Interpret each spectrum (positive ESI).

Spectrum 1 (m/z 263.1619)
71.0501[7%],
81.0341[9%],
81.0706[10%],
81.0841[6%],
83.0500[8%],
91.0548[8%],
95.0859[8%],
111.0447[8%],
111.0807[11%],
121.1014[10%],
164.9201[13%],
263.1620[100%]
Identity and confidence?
Tentative composition C14H24NaO3+. This spectrum alone may not be enough to confirm it. Confidence 0.57. RT = 20.0 min.
Assigned peaks: 71.0501 C4H7O+; 81.0341 C5H5O+; 81.0706 C6H9+; 83.0500 C5H7O+; 91.0548 C7H7+; 95.0859 C7H11+; 111.0447 C6H7O2+; 111.0807 C7H11O+; 121.1014 C9H13+; 263.1620 C14H24NaO3+ precursor

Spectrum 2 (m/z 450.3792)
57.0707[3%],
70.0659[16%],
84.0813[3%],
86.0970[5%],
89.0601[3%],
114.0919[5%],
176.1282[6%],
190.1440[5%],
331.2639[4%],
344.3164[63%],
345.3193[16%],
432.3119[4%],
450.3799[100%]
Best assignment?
[M+H]+ of C24H51NO6; a weak lead is CCCCCCCCCCCCN(CCOCCOCCO)CCOCCOCCO or something close to it. Confidence 0.63. RT = 20.0 min.
Ranked candidates for C24H51NO6 [M+H]+: CCCCCCCCCCCCN(CCOCCOCCO)CCOCCOCCO 0.63; none of these 0.37
Assigned peaks: 57.0707 C4H9+; 70.0659 C4H8N+; 84.0813 C5H10N+; 86.0970 C5H12N+; 114.0919 C6H12NO+; 176.1282 C8H18NO3+; 190.1440 C9H20NO3+; 344.3164 C20H42NO3+; 450.3799 C24H52NO6+ precursor

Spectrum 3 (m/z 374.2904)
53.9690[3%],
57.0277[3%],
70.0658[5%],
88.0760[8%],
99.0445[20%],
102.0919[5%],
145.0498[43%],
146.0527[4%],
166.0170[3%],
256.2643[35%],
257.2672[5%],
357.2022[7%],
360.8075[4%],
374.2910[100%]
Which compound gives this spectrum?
Tentative composition C20H40NO5+. Confidence 0.64. RT = 20.0 min.
Ranked candidates for C20H39NO5 [M+H]+: CCCCCCCCCCCCN(CCO)CCOC(=O)CCC(=O)O (in silico) 0.13; none of these 0.87
Assigned peaks: 70.0658 C4H8N+; 88.0760 C4H10NO+; 99.0445 C5H7O2+; 102.0919 C5H12NO+; 145.0498 C6H9O4+; 256.2643 C16H34NO+; 374.2910 C20H40NO5+ precursor

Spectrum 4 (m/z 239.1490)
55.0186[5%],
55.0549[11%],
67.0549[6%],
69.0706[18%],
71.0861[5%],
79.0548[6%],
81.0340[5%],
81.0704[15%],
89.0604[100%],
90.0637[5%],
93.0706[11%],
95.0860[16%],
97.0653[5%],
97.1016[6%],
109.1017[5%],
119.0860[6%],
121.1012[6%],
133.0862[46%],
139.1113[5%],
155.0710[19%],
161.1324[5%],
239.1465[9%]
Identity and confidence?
[M+H]+ of C10H22O6, probably pentaethylene glycol, OCCOCCOCCOCCOCCO. Confidence 0.75. RT = 19.9 min.
Ranked candidates for C10H22O6 [M+H]+: pentaethylene glycol, OCCOCCOCCOCCOCCO 0.75; none of these 0.25
Assigned peaks: 55.0186 C3H3O+; 55.0549 C4H7+; 67.0549 C5H7+; 69.0706 C5H9+; 71.0861 C5H11+; 79.0548 C6H7+; 81.0340 C5H5O+; 81.0704 C6H9+; 89.0604 C4H9O2+; 93.0706 C7H9+; 95.0860 C7H11+; 97.0653 C6H9O+; 97.1016 C7H13+; 109.1017 C8H13+; 119.0860 C9H11+; 121.1012 C9H13+; 133.0862 C6H13O3+; 155.0710 C8H11O3+ (loss of C2H12O3)

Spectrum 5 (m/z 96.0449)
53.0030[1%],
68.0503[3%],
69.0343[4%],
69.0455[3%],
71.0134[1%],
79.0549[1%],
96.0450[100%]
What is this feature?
Tentative composition C5H6NO+. Confidence 0.64. RT = 19.9 min.
Assigned peaks: 53.0030 C3HO+ (loss of C2H5N); 68.0503 C4H6N+ (loss of CO); 69.0343 C4H5O+ (loss of HCN); 96.0450 C5H6NO+ precursor

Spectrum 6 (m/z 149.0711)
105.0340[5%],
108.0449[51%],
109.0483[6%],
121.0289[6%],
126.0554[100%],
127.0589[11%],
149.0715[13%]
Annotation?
Tentative composition C8H9N2O+. Much of the strong signal is not assigned to this ion. RT = 19.9 min

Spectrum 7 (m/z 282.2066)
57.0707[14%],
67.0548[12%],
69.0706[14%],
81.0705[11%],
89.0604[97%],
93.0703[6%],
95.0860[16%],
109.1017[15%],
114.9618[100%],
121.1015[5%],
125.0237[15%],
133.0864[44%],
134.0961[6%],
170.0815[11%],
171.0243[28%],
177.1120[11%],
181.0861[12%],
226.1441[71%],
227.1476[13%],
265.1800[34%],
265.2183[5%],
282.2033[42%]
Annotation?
Ion formula C16H28NO3+; adduct and structure open. Confidence 0.99. RT = 20.0 min.
Assigned peaks: 57.0707 C4H9+; 67.0548 C5H7+; 69.0706 C5H9+; 81.0705 C6H9+; 93.0703 C7H9+; 95.0860 C7H11+; 109.1017 C8H13+; 121.1015 C9H13+; 125.0237 C6H5O3+; 170.0815 C8H12NO3+; 181.0861 C10H13O3+; 226.1441 C12H20NO3+ (loss of C4H8); 265.1800 C16H25O3+ (loss of NH3)

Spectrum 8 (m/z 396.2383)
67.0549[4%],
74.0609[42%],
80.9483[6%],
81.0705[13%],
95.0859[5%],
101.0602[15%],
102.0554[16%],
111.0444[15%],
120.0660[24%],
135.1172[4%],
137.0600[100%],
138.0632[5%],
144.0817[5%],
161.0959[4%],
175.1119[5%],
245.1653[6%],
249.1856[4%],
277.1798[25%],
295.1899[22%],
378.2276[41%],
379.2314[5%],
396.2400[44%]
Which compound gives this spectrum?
Likely formula C21H33NO6 ([M+H]+, ion C21H34NO6+). Likely class: Carboxylic acids and derivatives. Confidence 0.73. RT = 19.9 min.
Assigned peaks: 67.0549 C5H7+; 74.0609 C3H8NO+; 81.0705 C6H9+; 95.0859 C7H11+; 101.0602 C5H9O2+; 102.0554 C4H8NO2+; 111.0444 C6H7O2+; 120.0660 C4H10NO3+; 135.1172 C10H15+; 137.0600 C8H9O2+; 144.0817 C10H10N+; 161.0959 C11H13O+; 175.1119 C12H15O+; 249.1856 C16H25O2+; 396.2400 C21H34NO6+ precursor

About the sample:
Source: Cyrtopodium glutiniferum
Instrument: Q Exactive Plus
Preparation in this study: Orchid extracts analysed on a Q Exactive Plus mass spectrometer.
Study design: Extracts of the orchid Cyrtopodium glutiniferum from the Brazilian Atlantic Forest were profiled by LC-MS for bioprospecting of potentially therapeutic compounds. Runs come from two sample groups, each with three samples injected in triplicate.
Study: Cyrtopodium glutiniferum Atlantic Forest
